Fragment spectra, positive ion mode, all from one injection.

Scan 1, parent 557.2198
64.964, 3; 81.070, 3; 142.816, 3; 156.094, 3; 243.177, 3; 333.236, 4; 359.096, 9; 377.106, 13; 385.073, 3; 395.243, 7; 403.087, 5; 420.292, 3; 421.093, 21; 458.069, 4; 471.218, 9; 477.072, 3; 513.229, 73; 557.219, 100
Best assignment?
Peaks explained: 395.243 C22H35O6+, 377.106 C13H22NaO11+. Likely formula C24H38O13 ([M+Na]+, ion C24H38NaO13+). tR 5.8 min.

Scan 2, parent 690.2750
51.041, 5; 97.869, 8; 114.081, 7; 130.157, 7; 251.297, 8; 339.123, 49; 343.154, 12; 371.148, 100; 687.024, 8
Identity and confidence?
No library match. Ranked ion formulas (unconfirmed): C34H44NO14+ 0.46. tR 5.8 min.

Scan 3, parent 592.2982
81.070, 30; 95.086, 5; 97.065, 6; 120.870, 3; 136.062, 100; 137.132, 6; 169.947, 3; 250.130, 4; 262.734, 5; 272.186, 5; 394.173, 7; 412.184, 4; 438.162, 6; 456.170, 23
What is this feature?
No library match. Formula: undetermined. By mass alone: 137.132 C10H17+, 136.062 C5H6N5+, 97.065 C6H9O+. Commonly read as 136.062 (protonated adenine), though other structures fit. tR 5.9 min.

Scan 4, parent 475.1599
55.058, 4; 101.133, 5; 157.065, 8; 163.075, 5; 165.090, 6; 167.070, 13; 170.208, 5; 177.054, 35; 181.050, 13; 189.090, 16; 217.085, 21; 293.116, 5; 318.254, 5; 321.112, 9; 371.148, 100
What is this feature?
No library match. Ranked ion formulas (unconfirmed): C24H27O10+ 0.88. The first would be C24H26O10 as [M+H]+. Assuming C24H27O10+: fragment formulas: 371.148 C21H23O6+, 217.085 C13H13O3+, 177.054 C10H9O3+. tR 5.9 min.

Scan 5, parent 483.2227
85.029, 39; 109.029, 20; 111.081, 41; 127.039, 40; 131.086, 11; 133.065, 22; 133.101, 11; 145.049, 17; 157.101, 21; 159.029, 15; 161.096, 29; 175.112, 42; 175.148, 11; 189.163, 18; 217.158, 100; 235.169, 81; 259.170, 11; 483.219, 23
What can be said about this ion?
Main product ions: 235.169 C15H23O2+, 217.158 C15H21O+. Likely formula C24H34O10 ([M+H]+, ion C24H35O10+). Likely class: Prenol lipids. tR 5.9 min.

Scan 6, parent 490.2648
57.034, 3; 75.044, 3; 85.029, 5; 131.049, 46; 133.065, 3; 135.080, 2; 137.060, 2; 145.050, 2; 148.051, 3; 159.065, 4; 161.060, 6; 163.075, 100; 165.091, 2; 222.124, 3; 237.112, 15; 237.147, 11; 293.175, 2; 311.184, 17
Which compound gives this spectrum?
Assigned ions: 311.184 C17H27O5+, 163.075 C10H11O2+, 131.049 C9H7O+. Ion formula probably C23H40NO10+. tR 5.9 min.

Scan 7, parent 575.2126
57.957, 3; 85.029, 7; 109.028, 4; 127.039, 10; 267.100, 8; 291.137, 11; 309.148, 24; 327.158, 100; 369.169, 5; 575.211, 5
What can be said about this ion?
Fragments: 327.158 C20H23O4+, 309.148 C20H21O3+. Ion formula probably C29H35O12+. tR 6.0 min.

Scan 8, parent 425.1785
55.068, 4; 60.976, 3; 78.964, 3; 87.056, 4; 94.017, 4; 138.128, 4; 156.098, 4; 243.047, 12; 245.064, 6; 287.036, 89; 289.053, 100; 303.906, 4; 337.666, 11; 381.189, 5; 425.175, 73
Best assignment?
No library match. Ranked ion formulas (unconfirmed): C19H30NaO9+ 0.10. tR 6.0 min.

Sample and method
Species: Plectranthus barbatus
MS platform: Orbitrap Fusion
Setting: botanical garden, adult live plants
Material: stem
Title: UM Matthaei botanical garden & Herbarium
